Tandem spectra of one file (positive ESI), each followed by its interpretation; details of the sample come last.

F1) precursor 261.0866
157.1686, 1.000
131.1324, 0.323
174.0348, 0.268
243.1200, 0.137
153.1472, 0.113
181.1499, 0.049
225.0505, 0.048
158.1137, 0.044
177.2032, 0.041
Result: The ion is C8H18N2NaO4S+. A better scan would help confirm this. Some main peaks are unassigned, so the spectrum may be mixed. RT 1.9 min.

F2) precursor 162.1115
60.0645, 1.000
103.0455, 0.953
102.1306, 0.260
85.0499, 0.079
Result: Ion formula probably C7H16NO3+. A better scan would help confirm this. Some main peaks are unassigned, so the spectrum may be mixed. RT 1.9 min.

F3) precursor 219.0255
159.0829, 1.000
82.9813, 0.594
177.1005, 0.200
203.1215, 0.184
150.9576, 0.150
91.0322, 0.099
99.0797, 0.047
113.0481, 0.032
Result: Reads as inorganic or metal-containing ion. A better scan would help confirm this. Confidence 0.78. RT 1.9 min.

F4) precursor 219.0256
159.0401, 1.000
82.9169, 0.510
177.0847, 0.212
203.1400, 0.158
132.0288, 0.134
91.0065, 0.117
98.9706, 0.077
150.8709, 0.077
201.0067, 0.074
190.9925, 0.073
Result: Reads as inorganic or metal-containing ion. A better scan would help confirm this. Confidence 0.78. RT 1.9 min.

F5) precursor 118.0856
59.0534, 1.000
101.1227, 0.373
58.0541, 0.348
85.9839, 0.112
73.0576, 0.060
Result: Ion formula probably C5H12NO2+. Some main peaks are unassigned, so the spectrum may be mixed. RT 1.9 min.

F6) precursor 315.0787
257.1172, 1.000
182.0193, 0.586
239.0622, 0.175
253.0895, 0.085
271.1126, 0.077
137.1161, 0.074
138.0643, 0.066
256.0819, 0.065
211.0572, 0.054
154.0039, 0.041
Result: Ion formula probably C10H16N2NaO8+. A better scan would help confirm this. Some main peaks are unassigned, so the spectrum may be mixed. RT 1.9 min.

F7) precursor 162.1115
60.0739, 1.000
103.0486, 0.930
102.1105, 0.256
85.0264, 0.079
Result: Ion formula probably C7H16NO3+. A better scan would help confirm this. Some main peaks are unassigned, so the spectrum may be mixed. RT 1.9 min.

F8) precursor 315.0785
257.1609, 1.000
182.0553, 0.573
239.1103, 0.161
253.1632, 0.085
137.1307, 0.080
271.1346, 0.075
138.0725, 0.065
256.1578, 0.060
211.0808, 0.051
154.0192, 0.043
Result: Ion formula probably C10H16N2NaO8+. A better scan would help confirm this. Some main peaks are unassigned, so the spectrum may be mixed. RT 1.9 min.

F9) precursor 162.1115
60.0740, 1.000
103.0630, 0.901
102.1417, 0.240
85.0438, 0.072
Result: Ion formula probably C7H16NO3+. A better scan would help confirm this. Some main peaks are unassigned, so the spectrum may be mixed. RT 1.9 min.

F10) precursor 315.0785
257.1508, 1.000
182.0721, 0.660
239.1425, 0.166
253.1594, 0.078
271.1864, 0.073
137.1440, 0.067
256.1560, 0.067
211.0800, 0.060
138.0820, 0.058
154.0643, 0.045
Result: Ion formula probably C10H16N2NaO8+. A better scan would help confirm this. Some main peaks are unassigned, so the spectrum may be mixed. RT 1.9 min.

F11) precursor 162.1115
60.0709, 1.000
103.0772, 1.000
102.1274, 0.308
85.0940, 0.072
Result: The ion is C7H16NO3+. A better scan would help confirm this. Some main peaks are unassigned, so the spectrum may be mixed. RT 1.9 min.

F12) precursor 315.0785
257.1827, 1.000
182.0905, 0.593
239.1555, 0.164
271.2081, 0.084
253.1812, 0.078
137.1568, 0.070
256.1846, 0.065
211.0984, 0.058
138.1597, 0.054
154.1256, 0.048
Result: Ion formula probably C10H16N2NaO8+. A better scan would help confirm this. Some main peaks are unassigned, so the spectrum may be mixed. RT 1.9 min.

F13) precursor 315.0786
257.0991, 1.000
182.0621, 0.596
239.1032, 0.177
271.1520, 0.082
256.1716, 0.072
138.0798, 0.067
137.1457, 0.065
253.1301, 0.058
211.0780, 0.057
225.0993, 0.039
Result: The ion is C10H16N2NaO8+. A better scan would help confirm this. Some main peaks are unassigned, so the spectrum may be mixed. RT 1.9 min.

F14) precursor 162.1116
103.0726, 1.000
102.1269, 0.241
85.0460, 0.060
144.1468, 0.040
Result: Ion formula probably C7H16NO3+. A better scan would help confirm this. Some main peaks are unassigned, so the spectrum may be mixed. RT 1.9 min.

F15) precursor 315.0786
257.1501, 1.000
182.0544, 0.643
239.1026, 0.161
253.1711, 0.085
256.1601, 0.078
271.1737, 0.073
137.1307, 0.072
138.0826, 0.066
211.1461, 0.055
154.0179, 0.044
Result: Ion formula probably C10H16N2NaO8+. A better scan would help confirm this. Some main peaks are unassigned, so the spectrum may be mixed. RT 1.9 min.

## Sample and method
Source: Homo sapiens
Instrument: LTQ Orbitrap Velos (Thermo Scientific)
Preparation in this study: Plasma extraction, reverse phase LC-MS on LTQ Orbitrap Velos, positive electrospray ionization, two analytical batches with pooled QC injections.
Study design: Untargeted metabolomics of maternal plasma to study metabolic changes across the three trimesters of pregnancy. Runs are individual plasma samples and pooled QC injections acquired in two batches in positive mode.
Material: maternal plasma
Dataset: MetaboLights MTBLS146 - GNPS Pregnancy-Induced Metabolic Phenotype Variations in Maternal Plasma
